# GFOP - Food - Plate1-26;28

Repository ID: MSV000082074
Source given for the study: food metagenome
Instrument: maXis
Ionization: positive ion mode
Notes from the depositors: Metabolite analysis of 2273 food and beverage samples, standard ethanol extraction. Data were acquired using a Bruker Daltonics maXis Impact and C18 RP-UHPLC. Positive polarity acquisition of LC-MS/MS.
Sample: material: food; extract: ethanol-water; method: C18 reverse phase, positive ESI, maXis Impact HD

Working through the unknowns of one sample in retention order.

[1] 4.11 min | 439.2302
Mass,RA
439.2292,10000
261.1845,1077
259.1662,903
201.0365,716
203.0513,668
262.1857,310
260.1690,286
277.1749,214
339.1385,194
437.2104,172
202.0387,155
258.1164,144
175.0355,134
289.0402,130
Likely formula C21H36O8 ([M+Na]+, ion C21H36NaO8+). This scan alone may not settle the call.
Peak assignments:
- 201.0365: C6H10NaO6+
- 259.1662: C15H24NaO2+
- 261.1845: C17H25O2+
- 439.2292: C21H36NaO8+ (precursor)

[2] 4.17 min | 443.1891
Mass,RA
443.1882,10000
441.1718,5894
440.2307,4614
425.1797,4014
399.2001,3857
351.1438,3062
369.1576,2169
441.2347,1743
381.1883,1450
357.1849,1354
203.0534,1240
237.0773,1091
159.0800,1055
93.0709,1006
Precursor loses H2O to 425.1797, CO2 to 399.2001.

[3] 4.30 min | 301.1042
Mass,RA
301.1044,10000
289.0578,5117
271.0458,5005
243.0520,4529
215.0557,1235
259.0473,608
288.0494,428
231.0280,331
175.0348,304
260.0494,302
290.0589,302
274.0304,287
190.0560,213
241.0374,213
Reads as metal adduct ion.

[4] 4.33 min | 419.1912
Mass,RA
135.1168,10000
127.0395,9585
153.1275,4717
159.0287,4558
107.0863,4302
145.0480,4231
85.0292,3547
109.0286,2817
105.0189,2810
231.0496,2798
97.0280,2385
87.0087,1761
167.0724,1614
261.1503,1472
Likely formula C19H30O10 ([M+H]+, ion C19H31O10+).
Peak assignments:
- 85.0292: C4H5O2+
- 87.0087: C3H3O3+
- 97.0280: C5H5O2+
- 105.0189: C3H5O4+
- 107.0863: C8H11+
- 109.0286: C6H5O2+
- 127.0395: C6H7O3+
- 135.1168: C10H15+
- 153.1275: C10H17O+
- 159.0287: C6H7O5+
- 231.0496: C9H11O7+
Candidates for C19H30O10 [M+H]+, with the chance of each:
- CC(C)C1=CC(OC2OC(COC(=O)CC(=O)O)C(O)C(O)C2O)C(C)(O)CC1 10%
- CC(C)C1=C(OC2OC(COC(=O)CC(=O)O)C(O)C(O)C2O)CC(C)(O)CC1 5%
- none of these 85%

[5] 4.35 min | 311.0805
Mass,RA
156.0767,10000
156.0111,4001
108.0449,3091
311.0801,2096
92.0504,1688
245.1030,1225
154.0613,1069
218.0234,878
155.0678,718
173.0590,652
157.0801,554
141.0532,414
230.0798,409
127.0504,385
Likely Sulfadimethoxine, COc1cc(NS(=O)(=O)c2ccc(N)cc2)nc(OC)n1 (C12H14N4O4S, [M+H]+). Likely class: Benzene and substituted derivatives.
Peak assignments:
- 92.0504: C6H6N+ from *c1ccc(N)cc1
- 108.0449: C6H6NO+
- 154.0613: C6H8N3O2+ from *Nc1cc(OC)nc(OC)n1
- 156.0111: C6H6NO2S+ from *S(=O)(=O)c1ccc(N)cc1
- 156.0767: C6H10N3O2+ from *Nc1cc(OC)nc(OC)n1
- 218.0234: C6H8N3O4S+ from *S(=O)(=O)Nc1cc(OC)nc(OC)n1
- 245.1030: C12H13N4O2+ (loss of H2O2S)
- 311.0801: C12H15N4O4S+ (precursor)
Candidates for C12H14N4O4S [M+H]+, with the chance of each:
- Sulfadimethoxine, COc1cc(NS(=O)(=O)c2ccc(N)cc2)nc(OC)n1 79%
- sulphamoprine, COc1cc(OC)nc(NS(=O)(=O)c2ccc(N)cc2)n1 9%
- Sulfadoxine, COc1ncnc(NS(=O)(=O)c2ccc(N)cc2)c1OC 5%
- none of these 7%

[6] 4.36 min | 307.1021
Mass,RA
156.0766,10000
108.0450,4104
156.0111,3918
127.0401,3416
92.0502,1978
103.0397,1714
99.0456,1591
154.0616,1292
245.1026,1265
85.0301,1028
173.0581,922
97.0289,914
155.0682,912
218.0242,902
Composition C12H19O9+; not identified further. This scan alone may not settle the call.

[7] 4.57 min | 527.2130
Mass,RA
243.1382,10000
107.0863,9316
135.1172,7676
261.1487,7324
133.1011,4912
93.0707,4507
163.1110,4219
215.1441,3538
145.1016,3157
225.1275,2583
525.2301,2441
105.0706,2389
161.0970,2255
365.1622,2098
Ion formula probably C25H35O12+.
Peak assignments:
- 93.0707: C7H9+
- 105.0706: C8H9+
- 107.0863: C8H11+
- 133.1011: C10H13+
- 135.1172: C10H15+
- 145.1016: C11H13+
- 161.0970: C11H13O+
- 163.1110: C11H15O+
- 215.1441: C15H19O+
- 225.1275: C16H17O+
- 243.1382: C16H19O2+
- 261.1487: C16H21O3+

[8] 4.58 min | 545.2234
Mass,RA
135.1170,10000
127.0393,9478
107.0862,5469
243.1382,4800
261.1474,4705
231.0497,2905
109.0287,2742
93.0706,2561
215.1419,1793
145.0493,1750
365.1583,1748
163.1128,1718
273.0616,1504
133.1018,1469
Likely formula C25H36O13 ([M+H]+, ion C25H37O13+).
Peak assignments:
- 93.0706: C7H9+
- 107.0862: C8H11+
- 109.0287: C6H5O2+
- 127.0393: C6H7O3+
- 133.1018: C10H13+
- 135.1170: C10H15+
- 145.0493: C6H9O4+
- 163.1128: C11H15O+
- 231.0497: C9H11O7+
- 243.1382: C16H19O2+
- 273.0616: C11H13O8+
- 365.1583: C19H25O7+

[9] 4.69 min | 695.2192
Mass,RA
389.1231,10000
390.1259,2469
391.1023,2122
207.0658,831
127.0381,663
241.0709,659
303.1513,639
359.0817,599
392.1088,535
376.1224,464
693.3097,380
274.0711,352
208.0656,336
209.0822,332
Likely formula C32H38O17 ([M+H]+, ion C32H39O17+).
Peak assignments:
- 127.0381: C6H7O3+
- 207.0658: C11H11O4+
- 241.0709: C11H13O6+
- 359.0817: C11H19O13+
- 389.1231: C20H21O8+
- 391.1023: C19H19O9+

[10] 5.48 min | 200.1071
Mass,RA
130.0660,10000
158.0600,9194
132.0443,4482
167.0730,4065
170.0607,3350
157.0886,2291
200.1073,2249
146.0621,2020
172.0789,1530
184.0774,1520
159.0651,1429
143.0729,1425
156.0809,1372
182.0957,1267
Likely formula C13H13NO ([M+H]+, ion C13H14NO+).
Peak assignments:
- 130.0660: C9H8N+ (loss of C4H6O)
- 132.0443: C8H6NO+ (loss of C5H8)
- 143.0729: C10H9N+•
- 156.0809: C11H10N+ (loss of C2H4O)
- 157.0886: C11H11N+•
- 158.0600: C10H8NO+ (loss of C3H6)
- 167.0730: C12H9N+•
- 170.0607: C11H8NO+ (loss of C2H6)
- 182.0957: C13H12N+ (loss of H2O)
- 200.1073: C13H14NO+ (precursor)
Candidates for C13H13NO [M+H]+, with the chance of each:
- 3-(3'-Methyl-2'-butenylidene)-2-indolinone, CC(C)=CC=C1C(=O)Nc2ccccc21 18%
- 2-(3-methylbut-2-enylidene)-1H-indol-3-one, CC(C)=CC=C1Nc2ccccc2C1=O 14%
- 7,7-dimethyl-1H-pyrano[2,3-g]indole, CC1(C)C=Cc2c(ccc3cc[nH]c23)O1 6%
- none of these 62%

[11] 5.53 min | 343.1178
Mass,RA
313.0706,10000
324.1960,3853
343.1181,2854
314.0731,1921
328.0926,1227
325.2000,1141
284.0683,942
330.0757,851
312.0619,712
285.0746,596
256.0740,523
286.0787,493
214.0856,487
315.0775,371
Tentatively 6-Demethoxytangeretin, COc1ccc(-c2cc(=O)c3c(OC)cc(OC)c(OC)c3o2)cc1 or a related isomer (C19H18O6, [M+H]+).
Peak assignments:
- 313.0706: C17H13O6+ (loss of C2H6)
- 343.1181: C19H19O6+ (precursor)
Candidates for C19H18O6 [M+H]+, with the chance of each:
- 6-Demethoxytangeretin, COc1ccc(-c2cc(=O)c3c(OC)cc(OC)c(OC)c3o2)cc1 10%
- COc1ccc(-c2coc3c(OC)c(OC)cc(OC)c3c2=O)cc1 3%
- none of these 87%

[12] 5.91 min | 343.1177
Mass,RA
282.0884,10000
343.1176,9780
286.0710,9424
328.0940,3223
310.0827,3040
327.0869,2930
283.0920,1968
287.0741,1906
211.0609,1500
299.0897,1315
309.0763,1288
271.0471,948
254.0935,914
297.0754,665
Tentatively Tetramethylkaempferol, COc1ccc(-c2oc3cc(OC)cc(OC)c3c(=O)c2OC)cc1 or a related isomer (C19H18O6, [M+H]+). Likely class: Flavonoids.
Peak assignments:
- 211.0609: C10H11O5+
- 282.0884: C17H14O4+•
- 297.0754: C17H13O5+ (loss of C2H6O)
- 309.0763: C18H13O5+ (loss of CH6O)
- 310.0827: C18H14O5+•
- 327.0869: C18H15O6+ (loss of CH4)
- 328.0940: C18H16O6+•
- 343.1176: C19H19O6+ (precursor)

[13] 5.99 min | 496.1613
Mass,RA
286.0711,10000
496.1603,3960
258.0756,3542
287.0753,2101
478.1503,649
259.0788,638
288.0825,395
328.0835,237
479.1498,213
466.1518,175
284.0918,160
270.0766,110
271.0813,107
Likely formula C26H25NO9 ([M+H]+, ion C26H26NO9+).
Peak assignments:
- 258.0756: C14H12NO4+
- 286.0711: C15H12NO5+
- 478.1503: C26H24NO8+ (loss of H2O)
- 496.1603: C26H26NO9+ (precursor)
Candidates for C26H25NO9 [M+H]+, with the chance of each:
- COc1cc(O)c2c(=O)c3ccc4c(c3n(C)c2c1)OC(CO)C(c1cc(OC)c(O)c(OC)c1)O4 (in silico) 14%
- none of these 86%

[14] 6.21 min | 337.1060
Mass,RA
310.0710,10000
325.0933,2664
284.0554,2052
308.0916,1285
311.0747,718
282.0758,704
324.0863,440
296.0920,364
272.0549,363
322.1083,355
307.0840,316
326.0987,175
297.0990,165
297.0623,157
Ion formula probably C20H17O5+. This scan alone may not settle the call. Much of the strong signal is not assigned to this ion.

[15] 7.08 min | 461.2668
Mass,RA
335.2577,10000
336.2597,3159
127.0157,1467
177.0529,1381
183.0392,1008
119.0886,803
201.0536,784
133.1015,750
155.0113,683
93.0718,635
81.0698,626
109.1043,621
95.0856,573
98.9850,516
Tentatively CCC=CCC=CCC=CCCCCCCCC(=O)OCC(O)COP(=O)(O)OCC or a related isomer (C23H41O7P, [M+H]+). Likely class: Glycerophospholipids. This scan alone may not settle the call.
Peak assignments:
- 81.0698: C6H9+
- 95.0856: C7H11+
- 98.9850: H4O4P+
- 127.0157: C2H8O4P+
- 133.1015: C10H13+
- 155.0113: C3H8O5P+
- 335.2577: C21H35O3+
Candidates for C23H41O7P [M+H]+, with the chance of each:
- CCC=CCC=CCC=CCCCCCCCC(=O)OCC(O)COP(=O)(O)OCC 39%
- CCC=CCC=CCC=CCCCCCCCC(=O)OC(CO)COP(=O)(O)OCC (in silico) 3%
- none of these 58%

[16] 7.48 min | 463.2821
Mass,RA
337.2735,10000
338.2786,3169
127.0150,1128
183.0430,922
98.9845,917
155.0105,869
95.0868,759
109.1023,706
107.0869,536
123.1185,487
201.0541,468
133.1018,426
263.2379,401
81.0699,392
Tentatively CCCCCC=CCC=CCCCCCCCC(=O)OCC(O)COP(=O)(O)OCC or a related isomer (C23H43O7P, [M+H]+). Likely class: Glycerophospholipids.
Peak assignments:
- 98.9845: H4O4P+
- 127.0150: C2H8O4P+
- 133.1018: C10H13+
- 155.0105: C3H8O5P+
- 201.0541: C12H9O3+
- 263.2379: C18H31O+
- 337.2735: C21H37O3+
Candidates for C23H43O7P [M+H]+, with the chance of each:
- CCCCCC=CCC=CCCCCCCCC(=O)OCC(O)COP(=O)(O)OCC 41%
- CCCCCC=CCC=CCCCCCCCC(=O)OC(CO)COP(=O)(O)OCC (in silico) 5%
- none of these 54%

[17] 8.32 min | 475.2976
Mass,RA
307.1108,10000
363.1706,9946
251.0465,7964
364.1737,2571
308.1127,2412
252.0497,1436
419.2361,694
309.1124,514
Likely formula C28H43O4P ([M+H]+, ion C28H44O4P+).

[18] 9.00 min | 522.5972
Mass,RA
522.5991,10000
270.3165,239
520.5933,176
Composition C36H76N+; not identified further. Likely class: Organonitrogen compounds. This scan alone may not settle the call.
Peak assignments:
- 270.3165: C18H40N+

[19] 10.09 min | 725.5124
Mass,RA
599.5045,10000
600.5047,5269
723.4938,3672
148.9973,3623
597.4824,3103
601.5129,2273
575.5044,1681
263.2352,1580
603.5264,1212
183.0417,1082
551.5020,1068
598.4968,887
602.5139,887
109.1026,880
Tentatively CCCCCC=CCC=CCCCCCCCC(=O)OCC(COP(=O)(O)OCC)OC(=O)CCCCCCCC=CCC=CCCCCC or a related isomer (C41H73O8P, [M+H]+). Likely class: Glycerophospholipids.
Peak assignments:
- 183.0417: C5H12O5P+
- 551.5020: C35H67O4+
- 575.5044: C37H67O4+
- 599.5045: C39H67O4+
Candidates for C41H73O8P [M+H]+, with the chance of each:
- CCCCCC=CCC=CCCCCCCCC(=O)OCC(COP(=O)(O)OCC)OC(=O)CCCCCCCC=CCC=CCCCCC 53%
- CCC=CCC=CCC=CCCCCCCCCCC(=O)OC(COC(=O)CCCCCCCC=CCCCCCC)COP(=O)(O)OCC 7%
- CCCCC=CCC=CCCCCCCCC(=O)OCC(COP(=O)(O)OCC)OC(=O)CCCCCCCC=CCC=CCCCCCC 3%
- none of these 37%

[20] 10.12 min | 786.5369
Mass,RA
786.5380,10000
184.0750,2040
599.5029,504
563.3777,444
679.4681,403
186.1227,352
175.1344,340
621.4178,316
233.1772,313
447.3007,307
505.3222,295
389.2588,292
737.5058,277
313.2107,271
Ion formula probably C44H78NNaO7P+. Another ion of the same compound would help confirm this.
Peak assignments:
- 184.0750: C12H10NO+
- 233.1772: C15H23NO+•
- 621.4178: C35H60NO6P+•
- 786.5380: C44H78NNaO7P+ (precursor)

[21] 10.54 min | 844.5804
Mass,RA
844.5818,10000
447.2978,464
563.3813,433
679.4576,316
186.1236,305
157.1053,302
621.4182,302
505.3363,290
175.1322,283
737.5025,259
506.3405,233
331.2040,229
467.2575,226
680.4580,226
Ion formula probably C47H84NNaO8P+. Another ion of the same compound would help confirm this.

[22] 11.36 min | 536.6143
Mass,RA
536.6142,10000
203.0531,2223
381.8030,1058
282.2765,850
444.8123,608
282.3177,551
Ion formula probably C37H78N+. This scan alone may not settle the call.

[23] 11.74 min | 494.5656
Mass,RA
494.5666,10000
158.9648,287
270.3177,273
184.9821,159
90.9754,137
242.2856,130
Composition C34H72N+; not identified further.

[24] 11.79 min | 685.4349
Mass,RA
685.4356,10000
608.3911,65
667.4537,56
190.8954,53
Ion formula probably C42H63NaO4P+. Another ion of the same compound would help confirm this.

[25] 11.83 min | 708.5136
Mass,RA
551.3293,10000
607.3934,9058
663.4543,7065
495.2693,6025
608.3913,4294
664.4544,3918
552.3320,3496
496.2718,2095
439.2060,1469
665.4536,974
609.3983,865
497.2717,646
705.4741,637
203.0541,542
Precursor loses C2H7N to 663.4543. Formula candidates: C51H66NO+, score 0.44.

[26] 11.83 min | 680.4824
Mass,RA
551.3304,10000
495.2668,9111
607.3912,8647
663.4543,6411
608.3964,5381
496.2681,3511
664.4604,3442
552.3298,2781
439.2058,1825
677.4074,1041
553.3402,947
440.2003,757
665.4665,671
Likely Tris(2,4-di-tert-butylphenyl)phosphate, CC(C)(C)c1ccc(OP(=O)(Oc2ccc(C(C)(C)C)cc2C(C)(C)C)Oc2ccc(C(C)(C)C)cc2C(C)(C)C)c(C(C)(C)C)c1 (C42H63O4P, [M+NH4]+). Likely class: Organic phosphoric acids and derivatives.
Peak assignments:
- 440.2003: C25H31NO4P+
- 495.2668: C30H40O4P+
- 551.3304: C34H48O4P+
- 607.3912: C38H56O4P+ (loss of C4H11N)
- 663.4543: C42H64O4P+ (loss of NH3)
- 664.4604: C42H65O4P+•
Candidates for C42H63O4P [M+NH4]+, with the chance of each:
- Tris(2,4-di-tert-butylphenyl)phosphate, CC(C)(C)c1ccc(OP(=O)(Oc2ccc(C(C)(C)C)cc2C(C)(C)C)Oc2ccc(C(C)(C)C)cc2C(C)(C)C)c(C(C)(C)C)c1 80%
- none of these 20%

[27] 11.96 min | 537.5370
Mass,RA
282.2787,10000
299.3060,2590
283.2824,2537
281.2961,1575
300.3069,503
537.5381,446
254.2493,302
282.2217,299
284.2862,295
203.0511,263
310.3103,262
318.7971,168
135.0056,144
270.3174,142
Tentatively N-[2-(hexadecanoylamino)ethyl]hexadecanamide, CCCCCCCCCCCCCCCC(=O)NCCNC(=O)CCCCCCCCCCCCCCC or a related isomer (C34H68N2O2, [M+H]+). Likely class: Fatty Acyls.
Peak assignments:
- 281.2961: C18H37N2+
- 282.2787: C18H36NO+
- 299.3060: C18H39N2O+
- 537.5381: C34H69N2O2+ (precursor)
Candidates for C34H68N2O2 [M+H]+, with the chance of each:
- N-[2-(hexadecanoylamino)ethyl]hexadecanamide, CCCCCCCCCCCCCCCC(=O)NCCNC(=O)CCCCCCCCCCCCCCC 68%
- none of these 32%

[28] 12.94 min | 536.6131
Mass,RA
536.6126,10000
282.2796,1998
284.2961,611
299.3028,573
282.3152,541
Ion formula probably C37H78N+.

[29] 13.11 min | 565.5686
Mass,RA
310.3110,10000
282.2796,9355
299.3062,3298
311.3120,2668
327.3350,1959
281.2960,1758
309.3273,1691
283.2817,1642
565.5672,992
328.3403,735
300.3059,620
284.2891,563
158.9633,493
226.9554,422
Tentatively N-[2-(hexadecanoylamino)ethyl]octadecanamide, CCCCCCCCCCCCCCCCCC(=O)NCCNC(=O)CCCCCCCCCCCCCCC or a related isomer (C36H72N2O2, [M+H]+). Likely class: Fatty Acyls.
Peak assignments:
- 281.2960: C18H37N2+
- 282.2796: C18H36NO+
- 299.3062: C18H39N2O+
- 309.3273: C20H41N2+
- 310.3110: C20H40NO+
- 565.5672: C36H73N2O2+ (precursor)
Candidates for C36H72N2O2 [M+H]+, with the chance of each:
- N-[2-(hexadecanoylamino)ethyl]octadecanamide, CCCCCCCCCCCCCCCCCC(=O)NCCNC(=O)CCCCCCCCCCCCCCC 64%
- none of these 36%
